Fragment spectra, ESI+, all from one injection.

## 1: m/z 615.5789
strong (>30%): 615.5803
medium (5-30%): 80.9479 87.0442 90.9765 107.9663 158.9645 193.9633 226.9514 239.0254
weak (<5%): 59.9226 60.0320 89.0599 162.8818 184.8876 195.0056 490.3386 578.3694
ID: Reads as inorganic or metal-containing ion. Estimated probability 0.65. tR 9.1 min.

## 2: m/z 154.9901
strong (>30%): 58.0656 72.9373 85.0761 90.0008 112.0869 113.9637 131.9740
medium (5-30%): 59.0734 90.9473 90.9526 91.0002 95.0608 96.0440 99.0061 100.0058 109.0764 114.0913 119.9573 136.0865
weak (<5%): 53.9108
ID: Reads as iron adduct ion (FeC4H7N2O+). Estimated probability 0.95. tR 8.9 min.

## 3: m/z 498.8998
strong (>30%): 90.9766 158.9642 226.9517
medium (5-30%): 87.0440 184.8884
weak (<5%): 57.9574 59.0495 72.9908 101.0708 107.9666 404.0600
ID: Reads as salt cluster ion (C7H3O10F6Na6+). Estimated probability 0.96. tR 9.0 min.

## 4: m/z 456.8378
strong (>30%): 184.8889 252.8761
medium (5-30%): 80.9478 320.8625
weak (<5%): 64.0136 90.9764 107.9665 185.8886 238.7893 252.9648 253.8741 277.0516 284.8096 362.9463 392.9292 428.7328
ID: Reads as inorganic or metal-containing ion. Estimated probability 0.80. tR 9.1 min.

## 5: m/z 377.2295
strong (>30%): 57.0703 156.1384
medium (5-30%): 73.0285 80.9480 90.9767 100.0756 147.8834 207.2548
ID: Low-mass fragments fit 156.1384 C9H18NO+, 73.0285 C3H5O2+, 57.0703 C4H9+. No confident formula. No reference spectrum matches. tR 9.0 min.

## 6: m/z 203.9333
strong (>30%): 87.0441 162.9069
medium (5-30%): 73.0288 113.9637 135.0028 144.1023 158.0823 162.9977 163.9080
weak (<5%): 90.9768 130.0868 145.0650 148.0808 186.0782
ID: No confident formula. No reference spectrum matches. tR 9.0 min.

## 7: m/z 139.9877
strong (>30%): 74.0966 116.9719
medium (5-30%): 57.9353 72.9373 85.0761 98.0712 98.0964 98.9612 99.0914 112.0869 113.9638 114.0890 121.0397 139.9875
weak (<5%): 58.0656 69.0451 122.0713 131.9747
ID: No confident formula. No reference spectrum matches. tR 9.0 min.

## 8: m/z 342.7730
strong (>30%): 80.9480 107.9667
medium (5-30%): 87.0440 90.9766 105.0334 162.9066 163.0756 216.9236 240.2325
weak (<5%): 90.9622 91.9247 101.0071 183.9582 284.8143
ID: Reads as inorganic or metal-containing ion. Estimated probability 0.80. tR 9.0 min.

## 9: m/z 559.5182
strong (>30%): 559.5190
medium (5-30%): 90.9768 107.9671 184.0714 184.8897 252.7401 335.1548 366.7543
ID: Reads as inorganic or metal-containing ion. Estimated probability 0.65. tR 9.1 min.

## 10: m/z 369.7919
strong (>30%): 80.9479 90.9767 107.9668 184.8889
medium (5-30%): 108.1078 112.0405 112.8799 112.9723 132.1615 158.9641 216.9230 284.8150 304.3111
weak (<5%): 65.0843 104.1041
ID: Reads as inorganic or metal-containing ion. Estimated probability 0.80. tR 9.0 min.

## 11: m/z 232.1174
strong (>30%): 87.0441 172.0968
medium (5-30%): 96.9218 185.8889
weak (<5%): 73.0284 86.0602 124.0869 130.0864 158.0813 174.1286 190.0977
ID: Tentatively 2-[acetyl(2-acetyloxyethyl)amino]ethyl acetate, CC(=O)OCCN(CCOC(C)=O)C(C)=O (C10H17NO5, [M+H]+). Class: Carboxylic acids and derivatives. Estimated probability 0.50. tR 9.0 min.
Peak formulas, by exact mass: 172.0968 C8H14NO3+ (loss of C2H4O2); 87.0441 C4H7O2+
Chance of each structure for C10H17NO5 [M+H]+: 2-[acetyl(2-acetyloxyethyl)amino]ethyl acetate, CC(=O)OCCN(CCOC(C)=O)C(C)=O (0.50); not listed (0.50)

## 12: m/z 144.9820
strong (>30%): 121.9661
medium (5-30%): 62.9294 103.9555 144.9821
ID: Reads as inorganic or metal-containing ion. Estimated probability 0.80. tR 9.1 min.

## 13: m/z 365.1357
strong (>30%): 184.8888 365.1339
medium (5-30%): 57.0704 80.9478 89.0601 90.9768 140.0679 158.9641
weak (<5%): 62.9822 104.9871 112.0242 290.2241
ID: Low-mass fragments fit 89.0601 C4H9O2+, 57.0704 C4H9+. No confident formula. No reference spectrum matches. tR 8.9 min.

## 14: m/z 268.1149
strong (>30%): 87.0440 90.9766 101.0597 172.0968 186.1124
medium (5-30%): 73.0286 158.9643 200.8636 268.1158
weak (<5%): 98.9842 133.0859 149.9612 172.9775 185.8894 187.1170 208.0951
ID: Low-mass fragments fit 101.0597 C5H9O2+, 87.0440 C4H7O2+, 73.0286 C3H5O2+. No confident formula. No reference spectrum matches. tR 9.0 min.

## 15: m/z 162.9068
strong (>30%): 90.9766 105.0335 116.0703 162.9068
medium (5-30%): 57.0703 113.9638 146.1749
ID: Reads as inorganic or metal-containing ion. This scan alone may not settle the call. Estimated probability 0.78. tR 8.9 min.

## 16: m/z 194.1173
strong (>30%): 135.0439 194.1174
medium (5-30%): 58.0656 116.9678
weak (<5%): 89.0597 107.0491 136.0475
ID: Tentatively (4-carboxyphenyl)methyl-trimethylazanium, C[N+](C)(C)Cc1ccc(C(=O)O)cc1 (C11H16NO2, [M]+). Estimated probability 0.57. tR 8.9 min.
Peak formulas, by exact mass: 194.1174 C11H16NO2+ precursor; 135.0439 C8H7O2+ (loss of C3H9N); 107.0491 C7H7O+ (loss of C4H9NO); 58.0656 C3H8N+
Chance of each structure for C11H16NO2 [M]+: (4-carboxyphenyl)methyl-trimethylazanium, C[N+](C)(C)Cc1ccc(C(=O)O)cc1 (0.57); (3-carboxyphenyl)methyl-trimethylazanium, C[N+](C)(C)Cc1cccc(C(=O)O)c1 (0.06); not listed (0.37)

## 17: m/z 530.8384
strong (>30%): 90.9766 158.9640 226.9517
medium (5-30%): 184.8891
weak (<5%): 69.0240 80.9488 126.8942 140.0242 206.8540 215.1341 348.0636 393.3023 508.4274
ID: Reads as salt cluster ion (C5H9O12Cl2Na7K+). Estimated probability 0.85. tR 9.0 min.

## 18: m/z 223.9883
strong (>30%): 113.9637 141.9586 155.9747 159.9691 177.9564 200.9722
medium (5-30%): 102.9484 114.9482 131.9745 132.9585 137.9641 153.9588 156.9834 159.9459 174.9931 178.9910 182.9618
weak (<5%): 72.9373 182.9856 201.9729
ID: Reads as inorganic or metal-containing ion. Estimated probability 0.80. tR 9.0 min.

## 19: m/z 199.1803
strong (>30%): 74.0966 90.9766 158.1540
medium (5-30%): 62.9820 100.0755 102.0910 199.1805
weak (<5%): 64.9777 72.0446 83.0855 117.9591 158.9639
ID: Best ion formula, uncertain: C11H23N2O+. Estimated probability 0.89. tR 8.9 min.
Peak formulas, by exact mass: 199.1805 C11H23N2O+ precursor; 158.1540 C9H20NO+ (loss of C2H3N); 102.0910 C5H12NO+ (loss of C6H11N); 100.0755 C5H10NO+ (loss of C6H13N); 74.0966 C4H12N+

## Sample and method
Organism or sample type: Mus musculus
Mass spectrometer: Q Exactive
Preparation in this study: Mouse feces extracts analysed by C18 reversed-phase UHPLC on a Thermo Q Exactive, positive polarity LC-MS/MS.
Medium: normal chow diet
Material: feces
Genotype: wild type
Data set: SEED - Fpr1
Repository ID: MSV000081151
